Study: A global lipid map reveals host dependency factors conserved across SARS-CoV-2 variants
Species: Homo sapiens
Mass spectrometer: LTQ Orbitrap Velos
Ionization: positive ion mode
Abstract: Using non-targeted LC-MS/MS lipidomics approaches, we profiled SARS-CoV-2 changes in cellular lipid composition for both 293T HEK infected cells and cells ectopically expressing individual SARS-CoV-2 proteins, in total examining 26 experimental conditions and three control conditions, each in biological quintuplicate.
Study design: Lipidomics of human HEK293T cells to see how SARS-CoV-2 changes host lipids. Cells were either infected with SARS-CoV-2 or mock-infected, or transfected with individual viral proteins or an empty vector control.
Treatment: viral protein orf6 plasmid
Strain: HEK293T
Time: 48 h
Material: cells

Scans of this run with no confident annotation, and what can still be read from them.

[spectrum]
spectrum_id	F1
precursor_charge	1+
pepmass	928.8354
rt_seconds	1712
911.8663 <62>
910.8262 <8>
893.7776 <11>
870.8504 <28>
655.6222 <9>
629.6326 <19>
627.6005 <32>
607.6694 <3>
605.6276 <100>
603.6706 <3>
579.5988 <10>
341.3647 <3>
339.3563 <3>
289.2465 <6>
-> The ion is C59H110NO6+.

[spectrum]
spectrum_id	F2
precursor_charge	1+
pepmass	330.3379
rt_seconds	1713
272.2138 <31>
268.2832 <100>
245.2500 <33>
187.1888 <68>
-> The ion is C20H44NO2+. Some main peaks are unassigned, so the spectrum may be mixed.

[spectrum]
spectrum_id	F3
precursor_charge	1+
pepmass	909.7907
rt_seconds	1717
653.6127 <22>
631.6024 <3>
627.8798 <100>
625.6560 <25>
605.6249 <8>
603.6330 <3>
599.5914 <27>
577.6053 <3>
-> The ion is C57H106NaO6+. A better scan would help confirm this.

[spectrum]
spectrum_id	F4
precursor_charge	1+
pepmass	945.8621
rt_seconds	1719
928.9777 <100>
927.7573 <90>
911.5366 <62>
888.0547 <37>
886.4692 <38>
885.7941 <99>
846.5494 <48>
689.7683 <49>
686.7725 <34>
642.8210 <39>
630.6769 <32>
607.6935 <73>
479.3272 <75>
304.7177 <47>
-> Best ion formula, uncertain: C59H113N2O6+. Another ion of the same compound would help confirm this.

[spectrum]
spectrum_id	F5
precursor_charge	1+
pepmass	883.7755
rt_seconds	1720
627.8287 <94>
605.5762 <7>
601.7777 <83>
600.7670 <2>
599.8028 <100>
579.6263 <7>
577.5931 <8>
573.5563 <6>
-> The ion is C55H104NaO6+. A better scan would help confirm this. Some main peaks are unassigned, so the spectrum may be mixed.

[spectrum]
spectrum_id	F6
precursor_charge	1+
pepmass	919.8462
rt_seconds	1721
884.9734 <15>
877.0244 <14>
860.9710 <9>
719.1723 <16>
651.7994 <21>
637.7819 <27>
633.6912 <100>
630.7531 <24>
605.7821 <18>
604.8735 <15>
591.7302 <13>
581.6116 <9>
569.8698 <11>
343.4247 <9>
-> Best ion formula, uncertain: C57H111N2O6+. Another ion of the same compound would help confirm this.

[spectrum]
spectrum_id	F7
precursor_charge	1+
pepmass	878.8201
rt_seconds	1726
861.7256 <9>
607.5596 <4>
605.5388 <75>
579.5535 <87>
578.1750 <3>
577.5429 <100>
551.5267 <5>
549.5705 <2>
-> Best ion formula, uncertain: C55H108NO6+.

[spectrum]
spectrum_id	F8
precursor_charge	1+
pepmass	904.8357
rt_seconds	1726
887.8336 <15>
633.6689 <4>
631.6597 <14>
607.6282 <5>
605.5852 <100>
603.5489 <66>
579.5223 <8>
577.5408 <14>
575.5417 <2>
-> Best ion formula, uncertain: C57H110NO6+.

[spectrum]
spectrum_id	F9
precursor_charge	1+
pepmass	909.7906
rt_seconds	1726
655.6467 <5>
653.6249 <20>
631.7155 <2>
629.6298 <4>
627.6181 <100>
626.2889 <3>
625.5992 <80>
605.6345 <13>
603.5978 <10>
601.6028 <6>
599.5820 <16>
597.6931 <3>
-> The ion is C57H106NaO6+. A better scan would help confirm this. Some main peaks are unassigned, so the spectrum may be mixed.

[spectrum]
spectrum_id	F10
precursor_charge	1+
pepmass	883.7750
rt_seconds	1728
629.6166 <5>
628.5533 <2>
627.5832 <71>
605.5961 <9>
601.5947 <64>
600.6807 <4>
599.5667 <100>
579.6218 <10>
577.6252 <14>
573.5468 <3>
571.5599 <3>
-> The ion is C55H104NaO6+. A better scan would help confirm this.

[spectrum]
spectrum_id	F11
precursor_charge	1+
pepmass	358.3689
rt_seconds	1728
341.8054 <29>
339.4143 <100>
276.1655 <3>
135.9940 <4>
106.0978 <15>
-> The ion is C22H48NO2+. Some main peaks are unassigned, so the spectrum may be mixed.

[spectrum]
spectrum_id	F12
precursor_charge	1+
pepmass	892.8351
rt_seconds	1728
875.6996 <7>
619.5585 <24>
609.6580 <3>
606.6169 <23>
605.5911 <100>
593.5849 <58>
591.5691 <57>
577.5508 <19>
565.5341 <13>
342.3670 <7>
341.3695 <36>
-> Best ion formula, uncertain: C56H110NO6+.

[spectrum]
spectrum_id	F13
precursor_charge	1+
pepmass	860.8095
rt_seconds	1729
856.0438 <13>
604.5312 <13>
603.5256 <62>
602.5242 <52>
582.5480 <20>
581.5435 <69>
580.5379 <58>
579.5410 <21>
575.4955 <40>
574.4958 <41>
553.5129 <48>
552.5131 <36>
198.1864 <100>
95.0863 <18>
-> Best ion formula, uncertain: C55H106NO5+.

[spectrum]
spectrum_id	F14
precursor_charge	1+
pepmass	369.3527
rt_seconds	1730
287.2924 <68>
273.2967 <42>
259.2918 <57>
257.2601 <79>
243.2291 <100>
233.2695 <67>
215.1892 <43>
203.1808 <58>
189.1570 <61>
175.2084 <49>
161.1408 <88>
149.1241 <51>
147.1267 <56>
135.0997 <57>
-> The ion is C27H45+. A better scan would help confirm this. Some main peaks are unassigned, so the spectrum may be mixed.

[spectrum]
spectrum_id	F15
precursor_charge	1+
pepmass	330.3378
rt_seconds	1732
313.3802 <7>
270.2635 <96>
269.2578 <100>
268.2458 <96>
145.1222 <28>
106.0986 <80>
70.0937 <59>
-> The ion is C20H44NO2+. Some main peaks are unassigned, so the spectrum may be mixed.

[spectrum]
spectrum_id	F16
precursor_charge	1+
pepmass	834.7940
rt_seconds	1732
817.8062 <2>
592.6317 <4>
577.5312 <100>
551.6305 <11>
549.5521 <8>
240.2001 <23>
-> Best ion formula, uncertain: C53H104NO5+. A better scan would help confirm this. Some main peaks are unassigned, so the spectrum may be mixed.

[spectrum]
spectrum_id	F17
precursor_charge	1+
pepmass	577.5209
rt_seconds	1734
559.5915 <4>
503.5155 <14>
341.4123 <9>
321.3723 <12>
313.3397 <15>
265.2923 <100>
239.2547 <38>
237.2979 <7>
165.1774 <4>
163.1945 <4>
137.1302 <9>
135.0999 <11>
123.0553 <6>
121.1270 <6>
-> The ion is C37H69O4+. A better scan would help confirm this. Some main peaks are unassigned, so the spectrum may be mixed.

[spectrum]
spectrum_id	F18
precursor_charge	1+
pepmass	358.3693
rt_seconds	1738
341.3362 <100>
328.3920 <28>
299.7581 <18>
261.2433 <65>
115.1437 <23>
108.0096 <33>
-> Best ion formula, uncertain: C22H48NO2+. Some main peaks are unassigned, so the spectrum may be mixed.

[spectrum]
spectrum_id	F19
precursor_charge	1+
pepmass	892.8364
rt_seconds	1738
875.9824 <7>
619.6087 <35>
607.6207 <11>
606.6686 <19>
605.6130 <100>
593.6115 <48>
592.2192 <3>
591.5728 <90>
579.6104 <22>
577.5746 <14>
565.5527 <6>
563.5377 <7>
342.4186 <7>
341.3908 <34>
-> Best ion formula, uncertain: C56H110NO6+.
Fragment ions: 591.5728 = C39H75O3+; 579.6104 = C39H79O2+

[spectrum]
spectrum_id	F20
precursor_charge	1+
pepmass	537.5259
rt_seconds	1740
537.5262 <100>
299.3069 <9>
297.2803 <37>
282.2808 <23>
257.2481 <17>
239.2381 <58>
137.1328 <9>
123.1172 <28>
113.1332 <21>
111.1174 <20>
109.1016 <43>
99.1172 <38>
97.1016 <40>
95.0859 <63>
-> Candidate ion formulas, none certain: C35H69O3+ (91% of fragment height). The first would be C35H68O3 as [M+H]+. If C35H69O3+: fragments: 297.2803 C19H37O2+, 257.2481 C16H33O2+, 239.2381 C16H31O+, 137.1328 C10H17+, 123.1172 C9H15+, 113.1332 C8H17+, 111.1174 C8H15+, 109.1016 C8H13+, 99.1172 C7H15+, 97.1016 C7H13+, 95.0859 C7H11+.

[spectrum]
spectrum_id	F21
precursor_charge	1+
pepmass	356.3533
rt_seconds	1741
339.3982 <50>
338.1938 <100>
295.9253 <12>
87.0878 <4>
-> The ion is C22H46NO2+. Some main peaks are unassigned, so the spectrum may be mixed.

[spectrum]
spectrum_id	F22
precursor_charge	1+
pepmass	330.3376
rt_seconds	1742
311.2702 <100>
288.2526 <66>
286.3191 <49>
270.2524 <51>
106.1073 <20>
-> The ion is C20H44NO2+. Some main peaks are unassigned, so the spectrum may be mixed.

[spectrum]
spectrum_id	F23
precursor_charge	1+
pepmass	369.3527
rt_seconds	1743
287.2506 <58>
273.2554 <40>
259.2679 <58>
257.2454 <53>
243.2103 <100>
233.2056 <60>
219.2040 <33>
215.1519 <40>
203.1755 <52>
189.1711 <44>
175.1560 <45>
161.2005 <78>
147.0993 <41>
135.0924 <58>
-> Best ion formula, uncertain: C27H45+. Some main peaks are unassigned, so the spectrum may be mixed.

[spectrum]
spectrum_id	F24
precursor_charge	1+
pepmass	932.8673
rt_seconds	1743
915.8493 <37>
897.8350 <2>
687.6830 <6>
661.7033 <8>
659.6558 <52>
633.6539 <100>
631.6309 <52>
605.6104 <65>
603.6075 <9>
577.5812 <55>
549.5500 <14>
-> The ion is C59H114NO6+. A better scan would help confirm this.

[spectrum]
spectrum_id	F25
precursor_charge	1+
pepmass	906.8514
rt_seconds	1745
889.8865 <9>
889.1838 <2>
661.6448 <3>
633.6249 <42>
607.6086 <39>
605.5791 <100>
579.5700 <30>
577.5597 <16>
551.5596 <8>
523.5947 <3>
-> Best ion formula, uncertain: C57H112NO6+.

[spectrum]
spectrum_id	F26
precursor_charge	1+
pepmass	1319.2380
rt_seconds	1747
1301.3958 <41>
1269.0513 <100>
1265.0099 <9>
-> The ion is C90H160NO4+. Another ion of the same compound would help confirm this.

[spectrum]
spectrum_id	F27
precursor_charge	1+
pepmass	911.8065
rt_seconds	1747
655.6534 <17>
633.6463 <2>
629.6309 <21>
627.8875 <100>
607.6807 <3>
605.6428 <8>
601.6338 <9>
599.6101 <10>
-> The ion is C57H108NaO6+. A better scan would help confirm this. Some main peaks are unassigned, so the spectrum may be mixed.

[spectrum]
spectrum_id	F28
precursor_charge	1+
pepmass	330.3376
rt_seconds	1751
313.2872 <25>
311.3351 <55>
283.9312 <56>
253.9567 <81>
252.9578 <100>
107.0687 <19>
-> C20H44NO2+; most likely C20H40O2 as [M+NH4]+. No structure assigned. Some main peaks are unassigned, so the spectrum may be mixed.

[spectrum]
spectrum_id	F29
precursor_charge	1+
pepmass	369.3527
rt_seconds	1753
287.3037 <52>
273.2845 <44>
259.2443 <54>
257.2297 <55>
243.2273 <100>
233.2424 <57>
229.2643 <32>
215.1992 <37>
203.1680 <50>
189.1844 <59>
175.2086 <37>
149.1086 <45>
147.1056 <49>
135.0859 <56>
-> The ion is C27H45+. A better scan would help confirm this. Some main peaks are unassigned, so the spectrum may be mixed.
